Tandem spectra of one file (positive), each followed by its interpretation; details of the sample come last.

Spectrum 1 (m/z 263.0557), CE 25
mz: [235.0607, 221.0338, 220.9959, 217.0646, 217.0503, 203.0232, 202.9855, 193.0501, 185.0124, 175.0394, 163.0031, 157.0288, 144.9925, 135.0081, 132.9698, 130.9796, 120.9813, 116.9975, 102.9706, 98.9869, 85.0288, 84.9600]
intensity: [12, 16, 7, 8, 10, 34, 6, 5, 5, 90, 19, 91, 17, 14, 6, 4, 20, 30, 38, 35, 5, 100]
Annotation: Losses from the precursor: CO to 235.0607, C6H10O4 to 116.9975. Fragments with one fitting formula: 85.0288 C4H5O2+.

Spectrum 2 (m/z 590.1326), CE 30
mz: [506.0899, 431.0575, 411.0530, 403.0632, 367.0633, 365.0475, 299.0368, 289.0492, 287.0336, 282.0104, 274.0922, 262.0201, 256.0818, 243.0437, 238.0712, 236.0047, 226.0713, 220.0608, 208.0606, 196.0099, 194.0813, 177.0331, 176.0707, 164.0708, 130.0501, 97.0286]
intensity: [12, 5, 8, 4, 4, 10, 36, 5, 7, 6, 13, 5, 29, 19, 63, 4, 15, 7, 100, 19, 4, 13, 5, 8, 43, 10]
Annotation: Fragments with one fitting formula: 130.0501 C5H8NO3+, 97.0286 C5H5O2+.

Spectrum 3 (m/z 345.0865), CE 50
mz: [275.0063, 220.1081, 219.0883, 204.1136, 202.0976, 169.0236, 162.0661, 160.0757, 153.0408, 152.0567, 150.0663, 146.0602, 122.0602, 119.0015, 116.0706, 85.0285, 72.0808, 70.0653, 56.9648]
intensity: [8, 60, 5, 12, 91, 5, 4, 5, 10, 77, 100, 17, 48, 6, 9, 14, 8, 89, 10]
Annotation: Formula candidates: C12H17N4O6S+, score 0.18. Fragments with one fitting formula: 122.0602 C7H8NO+, 116.0706 C5H10NO2+, 85.0285 C4H5O2+, 72.0808 C4H10N+, 70.0653 C4H8N+. Possible markers: 70.0653 (proline immonium).

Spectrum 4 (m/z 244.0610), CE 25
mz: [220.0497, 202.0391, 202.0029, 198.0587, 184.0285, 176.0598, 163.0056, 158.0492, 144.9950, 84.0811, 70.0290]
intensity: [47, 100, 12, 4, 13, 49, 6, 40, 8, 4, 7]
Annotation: Likely metal adduct ion. Estimated probability 0.65.

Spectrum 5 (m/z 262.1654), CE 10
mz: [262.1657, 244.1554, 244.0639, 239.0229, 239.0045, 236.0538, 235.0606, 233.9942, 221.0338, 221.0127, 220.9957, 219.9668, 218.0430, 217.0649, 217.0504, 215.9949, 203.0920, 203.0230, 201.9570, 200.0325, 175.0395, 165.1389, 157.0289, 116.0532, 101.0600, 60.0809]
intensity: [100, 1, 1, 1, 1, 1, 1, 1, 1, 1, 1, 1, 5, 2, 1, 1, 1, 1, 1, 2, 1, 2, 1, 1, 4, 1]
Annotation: Losses from the precursor: H2O to 244.1554, C3H9N to 203.0920. Fragments with one fitting formula: 165.1389 C10H17N2+, 101.0600 C5H9O2+, 60.0809 C3H10N+.

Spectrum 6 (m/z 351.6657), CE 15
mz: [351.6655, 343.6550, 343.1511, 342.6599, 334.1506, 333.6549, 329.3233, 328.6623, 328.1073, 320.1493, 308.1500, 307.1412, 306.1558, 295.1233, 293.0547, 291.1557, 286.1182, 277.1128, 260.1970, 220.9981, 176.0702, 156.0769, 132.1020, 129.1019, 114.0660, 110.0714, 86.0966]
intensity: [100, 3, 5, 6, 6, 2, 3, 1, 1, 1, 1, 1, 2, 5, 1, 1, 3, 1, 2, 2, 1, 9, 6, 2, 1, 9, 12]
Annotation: Losses from the precursor: H2O to 333.6549. Fragments with one fitting formula: 132.1020 C6H14NO2+, 114.0660 C4H8N3O+, 110.0714 C5H8N3+, 86.0966 C5H12N+. Possible markers: 110.0714 (histidine immonium), 86.0966 (leucine or isoleucine immonium).

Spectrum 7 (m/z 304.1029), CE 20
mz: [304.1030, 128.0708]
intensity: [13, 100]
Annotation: Tentative composition C12H18NO8+. Estimated probability 0.60.
Peak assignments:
- 128.0708: C6H10NO2+
- 304.1030: precursor

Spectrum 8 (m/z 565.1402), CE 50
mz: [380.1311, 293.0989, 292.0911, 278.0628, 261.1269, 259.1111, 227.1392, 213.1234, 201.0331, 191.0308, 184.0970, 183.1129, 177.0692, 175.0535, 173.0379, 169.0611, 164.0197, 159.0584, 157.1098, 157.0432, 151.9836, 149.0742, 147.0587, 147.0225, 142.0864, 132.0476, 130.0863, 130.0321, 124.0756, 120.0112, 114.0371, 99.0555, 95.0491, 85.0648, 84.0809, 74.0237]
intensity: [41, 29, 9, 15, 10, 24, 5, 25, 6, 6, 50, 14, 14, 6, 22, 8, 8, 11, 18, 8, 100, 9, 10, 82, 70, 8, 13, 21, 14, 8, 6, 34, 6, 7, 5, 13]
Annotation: Formula candidates: C20H25N10O6S2+, score 0.10. Fragments with one fitting formula: 169.0611 C7H9N2O3+, 142.0864 C7H12NO2+, 130.0863 C6H12NO2+, 124.0756 C7H10NO+, 99.0555 C4H7N2O+, 95.0491 C6H7O+, 85.0648 C5H9O+, 84.0809 C5H10N+, 74.0237 C2H4NO2+.

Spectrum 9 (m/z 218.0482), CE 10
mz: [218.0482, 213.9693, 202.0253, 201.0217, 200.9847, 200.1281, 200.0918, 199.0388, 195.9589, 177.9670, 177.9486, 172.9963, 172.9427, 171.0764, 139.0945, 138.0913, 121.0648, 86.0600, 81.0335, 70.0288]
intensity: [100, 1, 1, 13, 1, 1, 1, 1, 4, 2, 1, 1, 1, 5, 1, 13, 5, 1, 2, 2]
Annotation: Tentative composition C8H12NO4S+. This spectrum alone may not be enough to confirm it. Estimated probability 0.84.
Peak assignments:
- 70.0288: C3H4NO+
- 81.0335: C5H5O+
- 86.0600: C4H8NO+
- 121.0648: C8H9O+ loss of H3NO3S
- 138.0913: C8H12NO+ loss of SO3
- 201.0217: C8H9O4S+ loss of NH3
- 218.0482: precursor
Ranked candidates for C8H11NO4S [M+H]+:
- 0.39 Tyramine O-sulfate, NCCc1ccc(OS(=O)(=O)O)cc1
- 0.61 other

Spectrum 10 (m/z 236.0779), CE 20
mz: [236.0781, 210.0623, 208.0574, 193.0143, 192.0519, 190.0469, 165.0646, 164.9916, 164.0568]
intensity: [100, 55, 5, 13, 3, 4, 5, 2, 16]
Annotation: Formula candidates: C9H18NO2S2+, score 0.66; C9H10N5O3+, score 0.29. If right, neutral C9H17NO2S2, [M+H]+. Under C9H18NO2S2+: peaks explained: 210.0623 C7H16NO2S2+, 192.0519 C7H14NOS2+, 164.0568 C6H14NS2+.

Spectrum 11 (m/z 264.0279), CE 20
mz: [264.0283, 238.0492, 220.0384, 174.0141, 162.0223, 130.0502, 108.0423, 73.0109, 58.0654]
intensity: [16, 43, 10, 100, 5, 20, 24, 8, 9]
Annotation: Fragments with one fitting formula: 130.0502 C5H8NO3+, 58.0654 C3H8N+.

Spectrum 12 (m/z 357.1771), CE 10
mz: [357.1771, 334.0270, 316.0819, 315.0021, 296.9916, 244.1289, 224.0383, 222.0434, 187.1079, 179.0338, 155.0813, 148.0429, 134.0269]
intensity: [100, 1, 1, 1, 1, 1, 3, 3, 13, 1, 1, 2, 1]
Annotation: Formula candidates: C15H25N4O6+, score 0.08. Fragments with one fitting formula: 155.0813 C7H11N2O2+.

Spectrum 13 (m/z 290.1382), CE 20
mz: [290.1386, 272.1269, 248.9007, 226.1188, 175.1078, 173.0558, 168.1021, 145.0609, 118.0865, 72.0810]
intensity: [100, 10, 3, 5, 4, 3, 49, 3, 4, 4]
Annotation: Ion C16H20NO4+, likely [M+H]+ of C16H19NO4; structure open. This scan alone may not settle the call. Estimated probability 0.73.
Peak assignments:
- 72.0810: C4H10N+
- 118.0865: C5H12NO2+
- 168.1021: C9H14NO2+
- 290.1386: precursor
Ranked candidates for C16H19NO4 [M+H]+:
- 0.13 Benzoylecgonine, CN1C2CCC1C(C(=O)O)C(OC(=O)c1ccccc1)C2
- 0.03 Dihydrolycorine, OC1CC2CCN3Cc4cc5c(cc4C(C1O)C23)OCO5
- 0.84 other

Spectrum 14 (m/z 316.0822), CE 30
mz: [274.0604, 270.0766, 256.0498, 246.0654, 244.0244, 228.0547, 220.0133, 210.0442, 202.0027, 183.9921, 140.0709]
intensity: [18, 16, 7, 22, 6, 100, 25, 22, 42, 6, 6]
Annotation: Losses from the precursor: CH2O2 to 270.0766.

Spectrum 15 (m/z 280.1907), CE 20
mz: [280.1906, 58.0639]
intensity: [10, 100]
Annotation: Tentative composition C16H26NO3+.

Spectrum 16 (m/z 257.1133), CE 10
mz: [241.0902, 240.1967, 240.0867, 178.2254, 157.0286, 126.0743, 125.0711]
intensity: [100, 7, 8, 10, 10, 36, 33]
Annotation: The ion is C11H17N2O5+. This ion alone may not settle the call. Some main peaks are unassigned, so the spectrum may be mixed.

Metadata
Source given for the study: Homo sapiens
Title: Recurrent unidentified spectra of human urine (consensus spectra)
